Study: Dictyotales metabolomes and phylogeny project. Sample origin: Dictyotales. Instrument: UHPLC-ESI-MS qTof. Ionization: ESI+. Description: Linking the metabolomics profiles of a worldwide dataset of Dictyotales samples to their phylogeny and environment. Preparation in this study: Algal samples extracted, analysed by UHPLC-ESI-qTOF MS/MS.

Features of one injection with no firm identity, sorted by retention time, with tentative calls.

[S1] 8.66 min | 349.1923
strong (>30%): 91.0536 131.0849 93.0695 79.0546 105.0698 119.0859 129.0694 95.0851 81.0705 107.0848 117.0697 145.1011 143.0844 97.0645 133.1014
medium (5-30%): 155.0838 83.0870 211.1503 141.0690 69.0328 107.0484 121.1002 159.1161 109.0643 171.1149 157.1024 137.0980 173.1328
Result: By mass alone: 173.1328 C13H17+, 159.1161 C12H15+, 145.1011 C11H13+, 141.0690 C11H9+, 133.1014 C10H13+, 131.0849 C10H11+, 129.0694 C10H9+, 121.1002 C9H13+, 119.0859 C9H11+, 117.0697 C9H9+, 107.0848 C8H11+, 105.0698 C8H9+, 95.0851 C7H11+, 93.0695 C7H9+, 91.0536 C7H7+, 81.0705 C6H9+, 79.0546 C6H7+. Possible markers: 91.0536 (benzyl or tropylium). Formula: undetermined. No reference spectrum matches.

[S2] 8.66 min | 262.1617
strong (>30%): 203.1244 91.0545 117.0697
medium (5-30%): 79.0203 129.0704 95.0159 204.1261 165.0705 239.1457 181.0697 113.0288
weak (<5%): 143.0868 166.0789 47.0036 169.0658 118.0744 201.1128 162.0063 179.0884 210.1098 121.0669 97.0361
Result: By mass alone: 129.0704 C10H9+, 117.0697 C9H9+, 91.0545 C7H7+. Possible markers: 91.0545 (benzyl or tropylium). Formula: undetermined. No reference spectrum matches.

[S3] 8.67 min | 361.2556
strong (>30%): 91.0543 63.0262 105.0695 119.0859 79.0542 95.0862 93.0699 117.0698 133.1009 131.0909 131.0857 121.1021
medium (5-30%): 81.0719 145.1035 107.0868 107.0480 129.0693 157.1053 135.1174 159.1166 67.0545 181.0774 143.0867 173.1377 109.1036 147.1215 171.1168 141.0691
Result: Tentative composition C23H37OS+. Confidence 0.54.
Peak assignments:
  63.0262 C2H7S+
  67.0545 C5H7+
  79.0542 C6H7+
  91.0543 C7H7+
  93.0699 C7H9+
  95.0862 C7H11+
  105.0695 C8H9+
  117.0698 C9H9+
  119.0859 C9H11+
  121.1021 C9H13+
  129.0693 C10H9+
  131.0857 C10H11+
  133.1009 C10H13+
  135.1174 C10H15+
  141.0691 C11H9+
  145.1035 C8H17S+
  157.1053 C9H17S+
  159.1166 C12H15+
  171.1168 C13H15+

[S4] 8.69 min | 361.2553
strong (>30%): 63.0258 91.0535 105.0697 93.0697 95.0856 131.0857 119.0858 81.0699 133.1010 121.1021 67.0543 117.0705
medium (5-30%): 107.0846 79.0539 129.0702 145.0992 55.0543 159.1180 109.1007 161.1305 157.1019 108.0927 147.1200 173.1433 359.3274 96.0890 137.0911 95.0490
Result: Tentative composition C23H37OS+. Confidence 0.54.
Peak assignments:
  55.0543 C4H7+
  63.0258 C2H7S+
  67.0543 C5H7+
  79.0539 C6H7+
  81.0699 C6H9+
  91.0535 C7H7+
  93.0697 C7H9+
  95.0490 C6H7O+
  95.0856 C7H11+
  105.0697 C8H9+
  107.0846 C8H11+
  109.1007 C8H13+
  117.0705 C9H9+
  119.0858 C9H11+
  121.1021 C9H13+
  129.0702 C10H9+
  131.0857 C10H11+
  133.1010 C10H13+
  147.1200 C8H19S+
  157.1019 C12H13+

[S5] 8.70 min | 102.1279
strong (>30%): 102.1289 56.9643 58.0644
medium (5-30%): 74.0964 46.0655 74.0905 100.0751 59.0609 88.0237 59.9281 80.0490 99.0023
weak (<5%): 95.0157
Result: Ion formula C6H16N+; adduct and structure open.

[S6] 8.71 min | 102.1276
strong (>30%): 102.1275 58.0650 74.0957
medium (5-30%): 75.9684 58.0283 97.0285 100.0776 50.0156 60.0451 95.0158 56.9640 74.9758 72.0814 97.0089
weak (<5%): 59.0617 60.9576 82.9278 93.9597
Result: Ion C6H16N+, likely [M+H]+ of C6H15N; structure open.

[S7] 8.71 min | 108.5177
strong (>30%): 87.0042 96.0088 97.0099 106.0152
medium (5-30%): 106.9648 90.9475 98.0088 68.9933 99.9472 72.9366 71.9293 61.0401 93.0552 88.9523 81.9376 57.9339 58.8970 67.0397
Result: Formula: undetermined. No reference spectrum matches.

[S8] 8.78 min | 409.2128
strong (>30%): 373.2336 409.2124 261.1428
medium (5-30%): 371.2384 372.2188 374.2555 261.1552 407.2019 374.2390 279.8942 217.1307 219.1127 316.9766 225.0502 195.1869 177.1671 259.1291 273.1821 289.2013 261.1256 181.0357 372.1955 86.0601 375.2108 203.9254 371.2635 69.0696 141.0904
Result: By mass alone: 86.0601 C4H8NO+, 69.0696 C5H9+. Formula: undetermined. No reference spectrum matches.

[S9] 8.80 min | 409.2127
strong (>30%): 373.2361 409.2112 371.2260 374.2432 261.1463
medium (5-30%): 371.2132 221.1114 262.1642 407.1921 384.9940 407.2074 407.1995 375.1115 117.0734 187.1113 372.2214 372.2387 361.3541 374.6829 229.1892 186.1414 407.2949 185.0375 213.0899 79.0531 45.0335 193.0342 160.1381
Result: Precursor loses HCl to 373.2361. By mass alone: 45.0335 C2H5O+. Formula: undetermined. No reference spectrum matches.

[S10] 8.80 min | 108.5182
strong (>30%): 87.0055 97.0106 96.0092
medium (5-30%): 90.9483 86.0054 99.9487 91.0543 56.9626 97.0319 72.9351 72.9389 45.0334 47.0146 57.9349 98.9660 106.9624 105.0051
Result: Formula: undetermined. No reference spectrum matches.

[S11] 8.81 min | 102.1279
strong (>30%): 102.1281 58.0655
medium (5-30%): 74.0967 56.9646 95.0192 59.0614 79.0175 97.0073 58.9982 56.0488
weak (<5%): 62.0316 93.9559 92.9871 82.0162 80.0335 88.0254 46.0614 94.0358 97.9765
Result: [M+H]+ of C6H15N; best candidate, uncertain: Triethylamine, CCN(CC)CC. Class: Organonitrogen compounds. Confidence 0.64.
Ranked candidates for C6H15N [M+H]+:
  Triethylamine, CCN(CC)CC, p=64%
  other, p=36%
Peak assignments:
  58.0655 C3H8N+
  74.0967 C4H12N+
  102.1281 C6H16N+ (precursor)

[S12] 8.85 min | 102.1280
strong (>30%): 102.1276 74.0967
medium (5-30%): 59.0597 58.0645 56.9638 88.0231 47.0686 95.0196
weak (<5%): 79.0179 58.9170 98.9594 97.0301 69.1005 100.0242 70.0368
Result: Likely Triethylamine, CCN(CC)CC (C6H15N, [M+H]+).

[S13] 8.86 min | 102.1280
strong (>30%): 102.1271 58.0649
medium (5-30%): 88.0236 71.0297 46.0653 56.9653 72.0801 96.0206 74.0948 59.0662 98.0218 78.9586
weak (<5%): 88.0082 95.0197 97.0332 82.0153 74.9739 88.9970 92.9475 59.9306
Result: Ion formula C6H16N+; adduct and structure open. This scan alone may not settle the call.

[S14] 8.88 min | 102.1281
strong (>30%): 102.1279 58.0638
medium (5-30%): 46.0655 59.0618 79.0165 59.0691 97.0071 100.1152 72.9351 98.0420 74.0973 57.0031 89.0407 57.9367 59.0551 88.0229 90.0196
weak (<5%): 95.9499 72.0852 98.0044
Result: Ion formula C6H16N+; adduct and structure open. This scan alone may not settle the call.

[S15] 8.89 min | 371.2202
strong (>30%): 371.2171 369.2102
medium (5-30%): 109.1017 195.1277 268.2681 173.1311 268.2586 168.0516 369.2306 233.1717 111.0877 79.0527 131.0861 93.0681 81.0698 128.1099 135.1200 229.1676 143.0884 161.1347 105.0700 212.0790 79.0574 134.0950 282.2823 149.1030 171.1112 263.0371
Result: By mass alone: 131.0861 C10H11+, 109.1017 C8H13+, 105.0700 C8H9+, 81.0698 C6H9+. Formula: undetermined. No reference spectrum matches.

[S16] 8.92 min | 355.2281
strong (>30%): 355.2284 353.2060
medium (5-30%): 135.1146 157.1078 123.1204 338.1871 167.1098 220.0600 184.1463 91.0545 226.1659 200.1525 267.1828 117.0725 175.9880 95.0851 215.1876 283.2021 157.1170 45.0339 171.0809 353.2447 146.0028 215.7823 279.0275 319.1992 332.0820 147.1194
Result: Tentative composition C23H31O3+. This scan alone may not settle the call.

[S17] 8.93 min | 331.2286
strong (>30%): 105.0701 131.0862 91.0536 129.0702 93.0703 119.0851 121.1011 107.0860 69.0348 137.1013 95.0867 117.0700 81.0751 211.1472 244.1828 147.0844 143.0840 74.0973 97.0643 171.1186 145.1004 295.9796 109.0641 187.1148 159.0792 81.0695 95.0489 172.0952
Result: By mass alone: 131.0862 C10H11+, 129.0702 C10H9+, 121.1011 C9H13+, 119.0851 C9H11+, 117.0700 C9H9+, 107.0860 C8H11+, 105.0701 C8H9+, 93.0703 C7H9+, 91.0536 C7H7+, 81.0695 C6H9+, 74.0973 C4H12N+. Possible markers: 91.0536 (benzyl or tropylium). Formula: undetermined. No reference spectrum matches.

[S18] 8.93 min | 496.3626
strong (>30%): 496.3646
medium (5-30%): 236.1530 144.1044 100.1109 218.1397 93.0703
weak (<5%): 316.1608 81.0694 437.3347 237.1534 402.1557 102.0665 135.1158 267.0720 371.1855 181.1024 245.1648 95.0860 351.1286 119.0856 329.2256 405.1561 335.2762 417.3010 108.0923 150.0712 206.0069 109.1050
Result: Tentative composition C28H50NO6+.

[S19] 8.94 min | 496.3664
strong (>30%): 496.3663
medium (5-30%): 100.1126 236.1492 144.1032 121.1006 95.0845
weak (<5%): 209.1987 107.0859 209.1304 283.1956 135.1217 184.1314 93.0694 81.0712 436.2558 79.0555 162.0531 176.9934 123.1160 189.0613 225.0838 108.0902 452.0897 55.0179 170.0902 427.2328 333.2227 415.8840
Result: By mass alone: 123.1160 C9H15+, 121.1006 C9H13+, 107.0859 C8H11+, 100.1126 C6H14N+, 93.0694 C7H9+, 55.0179 C3H3O+. Formula: undetermined. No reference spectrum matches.
